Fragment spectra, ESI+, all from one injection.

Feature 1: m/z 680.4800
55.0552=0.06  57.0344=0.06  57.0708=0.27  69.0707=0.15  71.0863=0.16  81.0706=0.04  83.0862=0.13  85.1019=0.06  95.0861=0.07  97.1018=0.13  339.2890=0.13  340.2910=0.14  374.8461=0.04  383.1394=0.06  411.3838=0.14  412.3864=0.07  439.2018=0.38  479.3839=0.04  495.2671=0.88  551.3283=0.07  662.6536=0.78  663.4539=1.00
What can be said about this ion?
Ion formula probably C42H67NO4P+. Likely class: Organic phosphoric acids and derivatives. Estimated probability 0.59. Observed at 22.2 min.
Structure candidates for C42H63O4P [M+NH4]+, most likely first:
Tris(2,4-di-tert-butylphenyl)phosphate, CC(C)(C)c1ccc(OP(=O)(Oc2ccc(C(C)(C)C)cc2C(C)(C)C)Oc2ccc(C(C)(C)C)cc2C(C)(C)C)c(C(C)(C)C)c1 (43%)
something else (57%)
Fragment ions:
55.0552: C4H7+
57.0344: C3H5O+
57.0708: C4H9+
69.0707: C5H9+
71.0863: C5H11+
81.0706: C6H9+
83.0862: C6H11+
85.1019: C6H13+
95.0861: C7H11+
97.1018: C7H13+
495.2671: C30H40O4P+
663.4539: C42H64O4P+

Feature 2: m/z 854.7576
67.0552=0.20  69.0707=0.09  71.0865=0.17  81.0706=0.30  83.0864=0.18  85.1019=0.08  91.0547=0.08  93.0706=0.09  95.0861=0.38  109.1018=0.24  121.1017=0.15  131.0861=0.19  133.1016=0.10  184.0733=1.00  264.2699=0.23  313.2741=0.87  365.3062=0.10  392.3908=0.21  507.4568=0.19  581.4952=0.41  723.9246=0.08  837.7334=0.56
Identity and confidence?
Neutral losses: NH3 to 837.7334. Low-mass fragments fit 133.1016 C10H13+, 131.0861 C10H11+, 121.1017 C9H13+, 109.1018 C8H13+, 95.0861 C7H11+, 93.0706 C7H9+, 91.0547 C7H7+, 85.1019 C6H13+, 83.0864 C6H11+, 81.0706 C6H9+, 71.0865 C5H11+, 69.0707 C5H9+. Observed at 22.2 min.

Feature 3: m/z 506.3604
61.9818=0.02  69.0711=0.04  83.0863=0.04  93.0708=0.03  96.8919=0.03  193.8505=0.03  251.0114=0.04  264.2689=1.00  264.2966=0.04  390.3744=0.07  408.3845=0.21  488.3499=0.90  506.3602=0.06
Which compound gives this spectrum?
Probably CerP 26:1;O2, C26H52NO6P, as [M+H]+. Estimated probability 0.80. Observed at 22.2 min.
Fragment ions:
264.2689: C18H34N+
408.3845: C26H50NO2+
488.3499: C26H51NO5P+
506.3602: precursor

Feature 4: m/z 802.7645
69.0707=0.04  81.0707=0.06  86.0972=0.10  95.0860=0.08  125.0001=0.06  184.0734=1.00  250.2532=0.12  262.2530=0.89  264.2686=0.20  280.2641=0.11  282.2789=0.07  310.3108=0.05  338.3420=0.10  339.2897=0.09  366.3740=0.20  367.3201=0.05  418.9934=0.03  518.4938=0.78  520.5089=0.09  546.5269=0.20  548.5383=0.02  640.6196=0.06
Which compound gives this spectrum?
Low-mass fragments fit 95.0860 C7H11+, 86.0972 C5H12N+, 81.0707 C6H9+. Observed at 22.2 min.

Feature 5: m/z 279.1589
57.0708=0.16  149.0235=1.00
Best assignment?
C16H23O4+; most likely C16H22O4 as [M+H]+. No structure assigned. Likely class: Benzene and substituted derivatives. Estimated probability 1.00. Observed at 22.3 min.
Structure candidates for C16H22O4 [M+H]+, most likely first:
Dibutyl phthalate, CCCCOC(=O)c1ccccc1C(=O)OCCCC (30%)
Diisobutyl phthalate, CC(C)COC(=O)c1ccccc1C(=O)OCC(C)C (12%)
something else (58%)
Fragment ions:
57.0708: C4H9+
149.0235: C8H5O3+

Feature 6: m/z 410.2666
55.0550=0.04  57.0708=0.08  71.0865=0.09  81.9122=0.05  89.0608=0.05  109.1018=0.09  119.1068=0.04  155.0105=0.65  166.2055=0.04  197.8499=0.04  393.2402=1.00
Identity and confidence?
Ion formula probably C19H41NO6P+. Estimated probability 0.62. Observed at 22.3 min.
Structure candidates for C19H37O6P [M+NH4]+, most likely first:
CPA(16:0/0:0), CCCCCCCCCCCCCCCC(=O)OCC1COP(=O)(O)O1 (20%)
something else (80%)
Fragment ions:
57.0708: C4H9+
71.0865: C5H11+
89.0608: C4H9O2+
109.1018: C8H13+
119.1068: C6H15O2+
155.0105: C3H8O5P+
393.2402: C19H38O6P+

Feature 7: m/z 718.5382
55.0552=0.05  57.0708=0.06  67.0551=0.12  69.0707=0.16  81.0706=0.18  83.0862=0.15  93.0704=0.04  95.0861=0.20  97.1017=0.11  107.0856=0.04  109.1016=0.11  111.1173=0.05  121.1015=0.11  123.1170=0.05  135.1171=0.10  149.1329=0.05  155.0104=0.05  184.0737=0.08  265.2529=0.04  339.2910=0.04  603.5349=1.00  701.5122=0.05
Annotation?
The ion is C39H77NO8P+. Likely class: Glycerophospholipids. Estimated probability 0.99. Observed at 22.3 min.
Fragment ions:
55.0552: C4H7+
57.0708: C4H9+
67.0551: C5H7+
69.0707: C5H9+
81.0706: C6H9+
83.0862: C6H11+
95.0861: C7H11+
97.1017: C7H13+
109.1016: C8H13+
111.1173: C8H15+
121.1015: C9H13+
123.1170: C9H15+
135.1171: C10H15+
149.1329: C11H17+
155.0104: C3H8O5P+
265.2529: C18H33O+
701.5122: C39H74O8P+

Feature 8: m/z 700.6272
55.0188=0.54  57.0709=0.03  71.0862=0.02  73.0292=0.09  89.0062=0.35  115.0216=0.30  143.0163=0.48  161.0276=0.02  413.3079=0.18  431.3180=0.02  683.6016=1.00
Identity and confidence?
C42H86NO4S+; most likely C42H82O4S as [M+NH4]+. No structure assigned. This scan alone may not settle the call. Estimated probability 0.84. Observed at 22.3 min.
Structure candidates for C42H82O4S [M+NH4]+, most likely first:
octadecyl 3-(3-octadecoxy-3-oxopropyl)sulfanylpropanoate, CCCCCCCCCCCCCCCCCCOC(=O)CCSCCC(=O)OCCCCCCCCCCCCCCCCCC (42%)
CC(C)CCCCCCCCCCCCCCCOC(=O)CCSCCC(=O)OCCCCCCCCCCCCCCCC(C)C (9%)
something else (49%)
Fragment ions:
55.0188: C3H3O+
73.0292: C3H5O2+
89.0062: C3H5OS+
115.0216: C5H7OS+
143.0163: C6H7O2S+
683.6016: C42H83O4S+

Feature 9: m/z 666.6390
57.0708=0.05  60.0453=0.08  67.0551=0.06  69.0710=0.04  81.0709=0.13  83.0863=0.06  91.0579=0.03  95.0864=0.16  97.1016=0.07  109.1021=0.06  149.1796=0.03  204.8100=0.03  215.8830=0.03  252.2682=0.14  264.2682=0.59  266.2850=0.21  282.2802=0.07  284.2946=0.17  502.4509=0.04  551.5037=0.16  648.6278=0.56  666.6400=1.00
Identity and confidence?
The ion is C42H84NO4+. Observed at 22.3 min.

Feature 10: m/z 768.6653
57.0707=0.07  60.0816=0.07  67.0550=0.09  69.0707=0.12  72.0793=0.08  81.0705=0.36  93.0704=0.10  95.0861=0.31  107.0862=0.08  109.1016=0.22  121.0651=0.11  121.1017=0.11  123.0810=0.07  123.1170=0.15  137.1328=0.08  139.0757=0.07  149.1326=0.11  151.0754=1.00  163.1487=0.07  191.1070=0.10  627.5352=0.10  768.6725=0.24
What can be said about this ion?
C53H86NO2+; most likely C53H82O2 as [M+NH4]+. No structure assigned. Estimated probability 0.72. Observed at 22.4 min.
Structure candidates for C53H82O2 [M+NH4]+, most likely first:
plastochromanol 8, CC(C)=CCCC(C)=CCCC(C)=CCCC(C)=CCCC(C)=CCCC(C)=CCCC(C)=CCCC(C)=CCCC1(C)CCc2cc(O)c(C)c(C)c2O1 (25%)
plastoquinol-9, CC(C)=CCCC(C)=CCCC(C)=CCCC(C)=CCCC(C)=CCCC(C)=CCCC(C)=CCCC(C)=CCCC(C)=CCc1cc(O)c(C)c(C)c1O (22%)
something else (53%)
Fragment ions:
57.0707: C4H9+
67.0550: C5H7+
69.0707: C5H9+
81.0705: C6H9+
93.0704: C7H9+
95.0861: C7H11+
107.0862: C8H11+
109.1016: C8H13+
121.0651: C8H9O+
121.1017: C9H13+
123.0810: C8H11O+
123.1170: C9H15+
137.1328: C10H17+
139.0757: C8H11O2+
149.1326: C11H17+
151.0754: C9H11O2+
163.1487: C12H19+
191.1070: C12H15O2+
768.6725: precursor

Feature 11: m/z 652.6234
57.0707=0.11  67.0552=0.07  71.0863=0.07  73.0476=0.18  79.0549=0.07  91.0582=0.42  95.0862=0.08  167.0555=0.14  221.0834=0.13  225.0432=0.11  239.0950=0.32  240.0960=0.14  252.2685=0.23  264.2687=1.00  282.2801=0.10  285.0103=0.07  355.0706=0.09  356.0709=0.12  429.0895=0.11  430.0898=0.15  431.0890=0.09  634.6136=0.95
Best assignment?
C41H82NO4+; most likely C41H81NO4 as [M+H]+. No structure assigned. Likely class: Sphingolipids. Estimated probability 0.99. Observed at 22.4 min.
Fragment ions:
57.0707: C4H9+
67.0552: C5H7+
71.0863: C5H11+
79.0549: C6H7+
95.0862: C7H11+
264.2687: C18H34N+
282.2801: C18H36NO+
634.6136: C41H80NO3+

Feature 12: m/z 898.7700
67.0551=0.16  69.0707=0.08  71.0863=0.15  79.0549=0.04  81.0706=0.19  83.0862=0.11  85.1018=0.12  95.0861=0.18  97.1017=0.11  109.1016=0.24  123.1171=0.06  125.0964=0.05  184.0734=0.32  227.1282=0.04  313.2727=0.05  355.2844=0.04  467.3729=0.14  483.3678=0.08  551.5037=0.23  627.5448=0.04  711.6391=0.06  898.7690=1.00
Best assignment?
Low-mass fragments fit 125.0964 C8H13O+, 123.1171 C9H15+, 109.1016 C8H13+, 97.1017 C7H13+, 95.0861 C7H11+, 85.1018 C6H13+, 83.0862 C6H11+, 81.0706 C6H9+, 79.0549 C6H7+, 71.0863 C5H11+, 69.0707 C5H9+, 67.0551 C5H7+. Observed at 22.4 min.

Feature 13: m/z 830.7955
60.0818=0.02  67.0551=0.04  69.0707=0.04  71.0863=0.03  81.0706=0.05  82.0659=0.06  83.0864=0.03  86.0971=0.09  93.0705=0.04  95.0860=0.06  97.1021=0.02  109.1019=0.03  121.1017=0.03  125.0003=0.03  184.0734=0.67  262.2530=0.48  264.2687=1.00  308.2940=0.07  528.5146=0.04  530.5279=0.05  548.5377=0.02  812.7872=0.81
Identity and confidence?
Neutral losses: H2O to 812.7872. Low-mass fragments fit 95.0860 C7H11+, 86.0971 C5H12N+, 82.0659 C5H8N+. Observed at 22.4 min.

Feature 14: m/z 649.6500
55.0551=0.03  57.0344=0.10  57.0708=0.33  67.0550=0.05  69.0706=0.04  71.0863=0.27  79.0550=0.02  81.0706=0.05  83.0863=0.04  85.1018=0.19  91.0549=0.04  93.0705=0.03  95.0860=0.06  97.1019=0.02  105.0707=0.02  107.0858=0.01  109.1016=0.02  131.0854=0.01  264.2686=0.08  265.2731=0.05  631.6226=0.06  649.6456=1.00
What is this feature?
Tentative formulas, best first: C43H85O3+ 0.81. Top candidate: [M+H]+ of C43H84O3. If C43H85O3+: fragment formulas: 109.1016 C8H13+, 105.0707 C8H9+, 97.1019 C7H13+, 95.0860 C7H11+, 93.0705 C7H9+, 91.0549 C7H7+, 85.1018 C6H13+, 83.0863 C6H11+, 81.0706 C6H9+, 79.0550 C6H7+, 71.0863 C5H11+, 69.0706 C5H9+, 67.0550 C5H7+, 57.0708 C4H9+, 57.0344 C3H5O+, 55.0551 C4H7+. Observed at 22.4 min.

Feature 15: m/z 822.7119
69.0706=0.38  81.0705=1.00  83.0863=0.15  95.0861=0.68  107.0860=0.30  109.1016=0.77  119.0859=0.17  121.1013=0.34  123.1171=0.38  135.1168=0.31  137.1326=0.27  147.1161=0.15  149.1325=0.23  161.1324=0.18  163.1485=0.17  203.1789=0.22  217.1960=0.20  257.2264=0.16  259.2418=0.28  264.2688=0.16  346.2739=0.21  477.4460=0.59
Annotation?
Low-mass fragments fit 163.1485 C12H19+, 149.1325 C11H17+, 137.1326 C10H17+, 135.1168 C10H15+, 123.1171 C9H15+, 121.1013 C9H13+, 119.0859 C9H11+, 109.1016 C8H13+, 107.0860 C8H11+, 95.0861 C7H11+, 83.0863 C6H11+, 81.0705 C6H9+, 69.0706 C5H9+. Observed at 22.4 min.

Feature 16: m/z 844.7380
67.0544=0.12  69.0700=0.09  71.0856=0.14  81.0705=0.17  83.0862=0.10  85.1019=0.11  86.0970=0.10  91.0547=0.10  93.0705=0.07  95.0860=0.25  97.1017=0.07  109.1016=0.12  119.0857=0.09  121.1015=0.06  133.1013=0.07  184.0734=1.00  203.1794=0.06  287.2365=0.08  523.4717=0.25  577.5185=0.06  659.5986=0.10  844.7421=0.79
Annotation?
Low-mass fragments fit 133.1013 C10H13+, 121.1015 C9H13+, 119.0857 C9H11+, 109.1016 C8H13+, 97.1017 C7H13+, 95.0860 C7H11+, 93.0705 C7H9+, 91.0547 C7H7+, 86.0970 C5H12N+, 85.1019 C6H13+, 83.0862 C6H11+, 81.0705 C6H9+, 71.0856 C5H11+, 69.0700 C5H9+, 67.0544 C5H7+. Observed at 22.5 min.

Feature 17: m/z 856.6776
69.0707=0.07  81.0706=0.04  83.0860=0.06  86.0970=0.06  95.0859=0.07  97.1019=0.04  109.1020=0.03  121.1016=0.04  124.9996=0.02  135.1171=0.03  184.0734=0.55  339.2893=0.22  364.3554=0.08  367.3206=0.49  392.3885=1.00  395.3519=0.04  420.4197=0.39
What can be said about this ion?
The ion is C49H95NO8P+. Observed at 22.5 min.

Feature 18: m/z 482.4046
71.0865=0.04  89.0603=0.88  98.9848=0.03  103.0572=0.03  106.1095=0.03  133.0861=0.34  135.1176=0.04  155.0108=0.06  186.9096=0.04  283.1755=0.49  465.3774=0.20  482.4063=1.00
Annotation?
C25H56NO7+; most likely C25H52O7 as [M+NH4]+. No structure assigned. Likely class: Organooxygen compounds. Estimated probability 0.89. Observed at 22.5 min.
Structure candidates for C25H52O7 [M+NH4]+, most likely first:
CCCCCCCCCCCCCOCCOCCOCCOCCOCCOCCO (28%)
CCCCCCCCCCCC(C)OCCOCCOCCOCCOCCOCCO (in silico) (6%)
something else (66%)
Fragment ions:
71.0865: C5H11+
135.1176: C10H15+
283.1755: C12H27O7+
482.4063: precursor

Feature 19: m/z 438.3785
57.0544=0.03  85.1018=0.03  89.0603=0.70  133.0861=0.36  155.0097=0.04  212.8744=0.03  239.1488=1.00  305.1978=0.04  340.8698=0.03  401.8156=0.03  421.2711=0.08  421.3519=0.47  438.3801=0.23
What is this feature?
C23H52NO6+; most likely C23H48O6 as [M+NH4]+. No structure assigned. Observed at 22.5 min.

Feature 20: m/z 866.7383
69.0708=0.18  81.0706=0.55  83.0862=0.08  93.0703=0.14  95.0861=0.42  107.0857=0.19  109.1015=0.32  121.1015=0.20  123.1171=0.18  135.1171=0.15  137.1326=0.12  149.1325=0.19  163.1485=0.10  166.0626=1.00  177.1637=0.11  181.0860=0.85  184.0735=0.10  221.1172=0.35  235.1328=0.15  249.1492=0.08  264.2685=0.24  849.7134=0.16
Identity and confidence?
Neutral losses: NH3 to 849.7134. Low-mass fragments fit 163.1485 C12H19+, 149.1325 C11H17+, 137.1326 C10H17+, 135.1171 C10H15+, 123.1171 C9H15+, 121.1015 C9H13+, 109.1015 C8H13+, 107.0857 C8H11+, 95.0861 C7H11+, 93.0703 C7H9+, 83.0862 C6H11+, 81.0706 C6H9+, 69.0708 C5H9+. Observed at 22.5 min.

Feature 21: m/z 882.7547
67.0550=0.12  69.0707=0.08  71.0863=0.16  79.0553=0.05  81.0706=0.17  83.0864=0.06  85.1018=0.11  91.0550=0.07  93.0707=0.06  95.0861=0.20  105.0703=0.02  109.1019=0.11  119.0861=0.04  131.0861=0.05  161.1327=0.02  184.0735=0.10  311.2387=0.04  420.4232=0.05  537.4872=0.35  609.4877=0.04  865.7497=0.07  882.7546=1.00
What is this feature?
The ion is C56H100NO6+. Likely class: Glycerolipids. Estimated probability 0.98. Observed at 22.5 min.
Fragment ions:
67.0550: C5H7+
69.0707: C5H9+
71.0863: C5H11+
79.0553: C6H7+
81.0706: C6H9+
83.0864: C6H11+
85.1018: C6H13+
91.0550: C7H7+
93.0707: C7H9+
95.0861: C7H11+
105.0703: C8H9+
109.1019: C8H13+
119.0861: C9H11+
131.0861: C10H11+
161.1327: C12H17+
311.2387: C22H31O+
420.4232: C28H54NO+
609.4877: C40H65O4+
882.7546: precursor

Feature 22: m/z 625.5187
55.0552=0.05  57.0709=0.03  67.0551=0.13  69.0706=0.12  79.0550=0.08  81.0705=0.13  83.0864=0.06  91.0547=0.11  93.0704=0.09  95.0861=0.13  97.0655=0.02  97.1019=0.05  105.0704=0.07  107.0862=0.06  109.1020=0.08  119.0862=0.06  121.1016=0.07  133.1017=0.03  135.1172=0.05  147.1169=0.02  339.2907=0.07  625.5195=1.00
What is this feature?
C41H69O4+; most likely C41H70O5 as [M+H-H2O]+. No structure assigned. Likely class: Glycerolipids. Estimated probability 0.90. Observed at 22.5 min.
Fragment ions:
55.0552: C4H7+
57.0709: C4H9+
67.0551: C5H7+
69.0706: C5H9+
79.0550: C6H7+
81.0705: C6H9+
83.0864: C6H11+
91.0547: C7H7+
93.0704: C7H9+
95.0861: C7H11+
97.0655: C6H9O+
97.1019: C7H13+
105.0704: C8H9+
107.0862: C8H11+
109.1020: C8H13+
119.0862: C9H11+
121.1016: C9H13+
133.1017: C10H13+
135.1172: C10H15+
147.1169: C11H15+
339.2907: C21H39O3+
625.5195: precursor

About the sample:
Organism or sample type: Mus musculus
Mass spectrometer: Q Exactive
Preparation in this study: Mouse whole brain chloroform lipid extract diluted 3x; reverse phase LC, Q Exactive, positive electrospray, MS/MS with inclusion list at several collision energies.
Extract: chloroform lipid extract, 3x diluted
Method: reverse phase LC, Q Exactive, positive mode
Genotype: wild type
Material: whole brain
Data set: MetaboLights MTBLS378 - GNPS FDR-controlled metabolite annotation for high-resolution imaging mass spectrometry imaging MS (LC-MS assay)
Tags: GNPS Metabolomics MetaboLights
Accession: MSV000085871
